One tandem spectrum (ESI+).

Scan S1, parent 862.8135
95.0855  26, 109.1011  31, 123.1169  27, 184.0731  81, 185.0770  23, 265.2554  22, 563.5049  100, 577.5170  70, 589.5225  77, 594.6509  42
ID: By mass alone: 123.1169 C9H15+, 109.1011 C8H13+, 95.0855 C7H11+. Elutes at 72.2 min.

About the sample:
Source: Homo sapiens
Mass spectrometer: LTQ Orbitrap Velos
Study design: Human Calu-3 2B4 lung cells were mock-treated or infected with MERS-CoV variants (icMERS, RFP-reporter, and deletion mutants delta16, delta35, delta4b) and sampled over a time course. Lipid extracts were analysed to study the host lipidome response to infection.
Treatment: MERS-CoV delta4b mutant infection
Method: lipidomics, positive mode
Time: 0 hours
Material: Calu-3 2B4 cells
Dataset: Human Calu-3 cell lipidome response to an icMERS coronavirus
